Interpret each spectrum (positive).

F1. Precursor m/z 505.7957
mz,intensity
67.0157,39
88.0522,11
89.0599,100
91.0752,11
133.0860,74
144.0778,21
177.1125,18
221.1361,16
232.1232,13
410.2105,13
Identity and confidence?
Unassigned. RT = 11.2 min

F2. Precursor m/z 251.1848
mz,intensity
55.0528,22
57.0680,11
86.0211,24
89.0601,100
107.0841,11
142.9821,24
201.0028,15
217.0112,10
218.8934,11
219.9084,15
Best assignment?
Best ion formula, uncertain: C12H27O5+. This scan alone may not settle the call. RT = 11.0 min

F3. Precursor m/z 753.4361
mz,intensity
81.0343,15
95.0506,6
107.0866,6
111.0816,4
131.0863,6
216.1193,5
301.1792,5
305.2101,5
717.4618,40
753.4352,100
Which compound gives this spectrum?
Losses from the precursor: HCl to 717.4618. RT = 11.1 min

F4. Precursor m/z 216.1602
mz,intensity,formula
69.0687,58,
95.0854,100,C7H11+ loss of C4H11NO3
100.0770,36,C5H10NO+ loss of C6H12O2
107.0880,40,
139.9274,31,
145.1007,41,C11H13+ loss of H9NO3
152.1425,36,C10H18N+ loss of CH2O2 + H2O
153.1273,47,C10H17O+ loss of CH5NO2
170.1548,78,C10H20NO+ loss of CH2O2
198.1488,100,C11H20NO2+ loss of H2O
Which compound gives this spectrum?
Ion C11H22NO3+, likely [M+H]+ of C11H21NO3; structure open. RT = 11.3 min

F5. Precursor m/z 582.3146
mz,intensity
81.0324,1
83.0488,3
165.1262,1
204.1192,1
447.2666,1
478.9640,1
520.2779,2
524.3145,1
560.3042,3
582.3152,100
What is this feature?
Best ion formula, uncertain: C26H48NO13+. RT = 11.3 min

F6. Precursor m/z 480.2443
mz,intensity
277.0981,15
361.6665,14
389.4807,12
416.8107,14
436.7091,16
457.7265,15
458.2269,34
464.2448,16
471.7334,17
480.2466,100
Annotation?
No annotation. RT = 10.8 min

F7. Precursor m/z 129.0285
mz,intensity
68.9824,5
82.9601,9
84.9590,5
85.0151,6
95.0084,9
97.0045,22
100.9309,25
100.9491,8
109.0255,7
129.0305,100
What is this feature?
Reads as inorganic or metal-containing ion. RT = 11.3 min

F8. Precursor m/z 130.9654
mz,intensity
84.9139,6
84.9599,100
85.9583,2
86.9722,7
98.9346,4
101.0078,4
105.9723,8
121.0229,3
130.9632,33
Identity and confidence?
Reads as inorganic or metal-containing ion. This scan alone may not settle the call. RT = 10.9 min

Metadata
Species: Mus musculus
MS platform: 6545 Q-TOF LC/MS
Sample: latitude and longitude as deposited: 40.00 N, 83.02 W; health: ARDS (acute respiratory distress syndrome); extract: chloroform-methanol-water (1:3:1); material: bronchoalveolar lavage fluid; treatment: IL-10 engineered extracellular vesicles
Study: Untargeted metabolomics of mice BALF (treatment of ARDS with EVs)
